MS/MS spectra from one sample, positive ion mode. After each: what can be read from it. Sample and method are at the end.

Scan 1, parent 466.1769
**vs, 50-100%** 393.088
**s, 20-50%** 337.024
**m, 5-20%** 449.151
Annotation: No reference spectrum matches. Ranked ion formulas (unconfirmed): C28H24N3O4+, score 0.79. Assuming C28H24N3O4+: main product ions: 449.151 C28H21N2O4+, 393.088 C24H13N2O4+. Retention time: 3.0 min.

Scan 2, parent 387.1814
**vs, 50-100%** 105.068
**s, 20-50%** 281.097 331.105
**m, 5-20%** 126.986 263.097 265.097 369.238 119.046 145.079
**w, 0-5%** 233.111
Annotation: Tentative composition C22H27O6+. Much of the strong signal is not assigned to this ion. Retention time: 3.6 min.

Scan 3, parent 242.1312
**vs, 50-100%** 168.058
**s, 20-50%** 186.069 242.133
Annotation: [M+H]+ of C13H20ClNO, probably threo-Dihydrobupropion, CC(NC(C)(C)C)C(O)c1cccc(Cl)c1. Confidence 0.78. Retention time: 3.4 min.
Chance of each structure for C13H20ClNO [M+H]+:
threo-Dihydrobupropion, CC(NC(C)(C)C)C(O)c1cccc(Cl)c1, p=0.78
none of these, p=0.22
Fragment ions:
168.058 C9H11ClN+ loss of C4H10O
186.069 C9H13ClNO+ loss of C4H8
242.133 C13H21ClNO+ precursor

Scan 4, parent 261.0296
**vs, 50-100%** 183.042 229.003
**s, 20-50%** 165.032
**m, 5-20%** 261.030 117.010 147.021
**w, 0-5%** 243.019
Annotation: Reads as metal adduct ion. Confidence 0.72. Retention time: 2.3 min.

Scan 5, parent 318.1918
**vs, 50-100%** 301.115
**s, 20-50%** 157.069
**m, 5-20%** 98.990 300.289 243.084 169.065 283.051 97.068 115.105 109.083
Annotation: Composition C15H28NO6+; not identified further. This scan alone may not settle the call. Much of the strong signal is not assigned to this ion. Retention time: 0.5 min.

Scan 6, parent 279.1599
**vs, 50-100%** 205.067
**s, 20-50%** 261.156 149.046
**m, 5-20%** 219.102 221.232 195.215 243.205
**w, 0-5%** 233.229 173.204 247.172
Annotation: Composition C16H23O4+; not identified further. This scan alone may not settle the call. Much of the strong signal is not assigned to this ion. Retention time: 3.7 min.

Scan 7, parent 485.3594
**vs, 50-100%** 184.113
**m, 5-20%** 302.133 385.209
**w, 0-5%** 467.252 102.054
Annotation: Tentative composition C26H49N2O6+. This scan alone may not settle the call. Confidence 0.78. Retention time: 3.5 min.
Fragment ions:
184.113 C13H14N+

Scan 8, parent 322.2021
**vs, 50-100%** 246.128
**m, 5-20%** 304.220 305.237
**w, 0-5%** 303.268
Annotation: Tentative composition C18H28NO4+. This scan alone may not settle the call. Much of the strong signal is not assigned to this ion. Retention time: 3.3 min.

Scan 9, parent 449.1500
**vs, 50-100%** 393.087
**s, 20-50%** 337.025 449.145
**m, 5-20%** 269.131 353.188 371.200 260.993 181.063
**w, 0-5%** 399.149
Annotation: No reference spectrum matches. Ranked ion formulas (unconfirmed): C19H31O8P2+, score 0.38; C24H27NaO5P+, score 0.15. Neutral losses: C4H8 to 393.087. Retention time: 3.5 min.

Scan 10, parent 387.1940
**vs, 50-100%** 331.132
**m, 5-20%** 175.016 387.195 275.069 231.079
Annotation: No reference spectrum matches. Ranked ion formulas (unconfirmed): C19H32O6P+, score 0.59; C24H28NaO3+, score 0.09. Top candidate: [M+H]+ of C19H31O6P. Assuming C19H32O6P+: fragment formulas: 331.132 C15H24O6P+, 275.069 C11H16O6P+, 231.079 C10H16O4P+, 175.016 C6H8O4P+. Neutral losses: C4H8 to 331.132. Retention time: 3.8 min.

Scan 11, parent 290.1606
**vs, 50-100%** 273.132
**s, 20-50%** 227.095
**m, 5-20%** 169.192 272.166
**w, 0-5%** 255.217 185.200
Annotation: Composition C13H24NO6+; not identified further. This scan alone may not settle the call. Retention time: 1.7 min.

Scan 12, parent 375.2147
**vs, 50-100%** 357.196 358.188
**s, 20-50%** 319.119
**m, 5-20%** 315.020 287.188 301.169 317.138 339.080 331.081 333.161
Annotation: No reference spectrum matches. No formula scored well. Neutral losses: NH3 to 358.188. Retention time: 0.8 min.

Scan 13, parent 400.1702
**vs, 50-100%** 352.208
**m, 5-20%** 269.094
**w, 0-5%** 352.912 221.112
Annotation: Tentative composition C21H26N3O3S+. Retention time: 2.9 min.

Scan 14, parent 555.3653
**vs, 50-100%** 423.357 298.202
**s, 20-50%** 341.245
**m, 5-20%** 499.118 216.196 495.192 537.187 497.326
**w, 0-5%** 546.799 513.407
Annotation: Tentative composition C29H51N2O8+. This scan alone may not settle the call. Retention time: 3.5 min.

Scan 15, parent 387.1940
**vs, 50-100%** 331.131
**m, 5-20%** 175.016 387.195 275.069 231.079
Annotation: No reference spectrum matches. Ranked ion formulas (unconfirmed): C19H32O6P+, score 0.60; C24H28NaO3+, score 0.08. Assuming C19H32O6P+: fragment formulas: 331.131 C15H24O6P+, 275.069 C11H16O6P+, 231.079 C10H16O4P+, 175.016 C6H8O4P+. Neutral losses: C4H8 to 331.131. Retention time: 4.2 min.

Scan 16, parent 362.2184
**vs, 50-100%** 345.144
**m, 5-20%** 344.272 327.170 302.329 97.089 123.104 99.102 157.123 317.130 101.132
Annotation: Composition C17H32NO7+; not identified further. This scan alone may not settle the call. Much of the strong signal is not assigned to this ion. Retention time: 1.4 min.

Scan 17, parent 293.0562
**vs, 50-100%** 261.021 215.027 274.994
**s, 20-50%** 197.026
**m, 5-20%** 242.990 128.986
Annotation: Tentative composition C7H19O8P2+. This ion alone may not settle the call. Much of the strong signal is not assigned to this ion. Retention time: 2.6 min.

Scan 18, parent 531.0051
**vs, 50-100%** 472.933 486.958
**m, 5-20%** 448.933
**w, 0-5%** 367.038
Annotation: Reads as inorganic or metal-containing ion. Confidence 0.65. Retention time: 2.7 min.

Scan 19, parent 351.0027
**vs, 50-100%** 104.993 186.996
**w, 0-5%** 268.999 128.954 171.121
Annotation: Likely salt cluster ion: C8H12O8Na5+. Confidence 0.97. Retention time: 2.8 min.

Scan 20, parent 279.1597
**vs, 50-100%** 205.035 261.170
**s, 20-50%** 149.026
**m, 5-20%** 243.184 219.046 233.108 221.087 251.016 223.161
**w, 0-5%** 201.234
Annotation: Composition C16H23O4+; not identified further. This scan alone may not settle the call. Much of the strong signal is not assigned to this ion. Retention time: 1.2 min.

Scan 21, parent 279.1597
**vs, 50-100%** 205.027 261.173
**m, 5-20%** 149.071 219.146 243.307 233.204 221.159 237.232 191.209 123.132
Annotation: Composition C16H23O4+; not identified further. This scan alone may not settle the call. Much of the strong signal is not assigned to this ion. Retention time: 0.1 min.

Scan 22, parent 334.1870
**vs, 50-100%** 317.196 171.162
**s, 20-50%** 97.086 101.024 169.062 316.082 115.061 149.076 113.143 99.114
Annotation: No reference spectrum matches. No formula scored well. Fragments with one fitting formula: 101.024 C4H5O3+. Retention time: 0.5 min.

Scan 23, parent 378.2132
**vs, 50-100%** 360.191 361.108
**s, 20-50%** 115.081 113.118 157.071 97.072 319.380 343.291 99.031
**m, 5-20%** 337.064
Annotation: Tentative composition C17H32NO8+. This scan alone may not settle the call. Much of the strong signal is not assigned to this ion. Retention time: 1.7 min.

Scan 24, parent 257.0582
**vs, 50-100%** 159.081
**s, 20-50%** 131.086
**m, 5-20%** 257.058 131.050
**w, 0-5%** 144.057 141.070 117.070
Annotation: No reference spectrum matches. Ranked ion formulas (unconfirmed): C11H14O5P+, score 0.54; C12H14ClO4+, score 0.38; C13H14KO3+, score 0.09. Top candidate: [M+H]+ of C11H13O5P. Assuming C11H14O5P+: assigned ions: 159.081 C11H11O+, 131.086 C10H11+, 131.050 C9H7O+. Neutral losses: H3PO4 to 159.081. Retention time: 3.0 min.

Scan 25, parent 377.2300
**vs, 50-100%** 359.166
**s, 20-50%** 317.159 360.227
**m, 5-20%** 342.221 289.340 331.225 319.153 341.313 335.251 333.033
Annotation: Tentative composition C20H34NaO5+. This scan alone may not settle the call. Much of the strong signal is not assigned to this ion. Retention time: 0.4 min.

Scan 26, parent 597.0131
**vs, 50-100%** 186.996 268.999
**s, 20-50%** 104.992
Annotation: Likely salt cluster ion: C14H21O14Na8+. Confidence 0.94. Retention time: 2.7 min.

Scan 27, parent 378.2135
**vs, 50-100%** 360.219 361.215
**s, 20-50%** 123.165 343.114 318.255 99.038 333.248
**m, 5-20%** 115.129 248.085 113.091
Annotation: Tentative composition C17H32NO8+. This scan alone may not settle the call. Much of the strong signal is not assigned to this ion. Retention time: 1.3 min.

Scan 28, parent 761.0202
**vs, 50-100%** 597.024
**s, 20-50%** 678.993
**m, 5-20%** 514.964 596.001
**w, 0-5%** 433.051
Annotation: Likely salt cluster ion: C18H27O18Na10+. This scan alone may not settle the call. Confidence 0.84. Retention time: 2.7 min.

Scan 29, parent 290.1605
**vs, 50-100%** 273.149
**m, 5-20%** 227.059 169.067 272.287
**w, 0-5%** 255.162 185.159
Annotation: Composition C13H24NO6+; not identified further. This scan alone may not settle the call. Much of the strong signal is not assigned to this ion. Retention time: 1.2 min.

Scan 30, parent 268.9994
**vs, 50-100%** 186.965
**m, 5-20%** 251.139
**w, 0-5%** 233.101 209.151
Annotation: Likely salt cluster ion: C6H9O6Na4+. This scan alone may not settle the call. Confidence 0.94. Retention time: 2.9 min.

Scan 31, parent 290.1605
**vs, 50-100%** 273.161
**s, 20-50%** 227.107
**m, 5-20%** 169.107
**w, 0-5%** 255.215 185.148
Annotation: Composition C13H24NO6+; not identified further. This scan alone may not settle the call. Much of the strong signal is not assigned to this ion. Retention time: 0.7 min.

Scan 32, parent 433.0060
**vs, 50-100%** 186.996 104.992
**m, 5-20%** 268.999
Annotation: Likely salt cluster ion: C10H15O10Na6+. Confidence 0.87. Retention time: 2.6 min.

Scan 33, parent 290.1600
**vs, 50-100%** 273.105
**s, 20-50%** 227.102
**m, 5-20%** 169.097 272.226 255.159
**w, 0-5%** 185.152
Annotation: Composition C13H24NO6+; not identified further. This scan alone may not settle the call. Much of the strong signal is not assigned to this ion. Retention time: 0.3 min.

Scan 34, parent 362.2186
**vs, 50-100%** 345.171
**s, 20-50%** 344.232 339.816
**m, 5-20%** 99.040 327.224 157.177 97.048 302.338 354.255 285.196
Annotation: Composition C17H32NO7+; not identified further. This scan alone may not settle the call. Much of the strong signal is not assigned to this ion. Retention time: 2.0 min.

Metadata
Acquired on: LTQ Velos ETD
Preparation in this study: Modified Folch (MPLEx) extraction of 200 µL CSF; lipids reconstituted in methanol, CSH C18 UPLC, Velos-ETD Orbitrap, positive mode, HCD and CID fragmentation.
Method: lipidomics LC-MS/MS positive mode
Run type: pooled QC
Data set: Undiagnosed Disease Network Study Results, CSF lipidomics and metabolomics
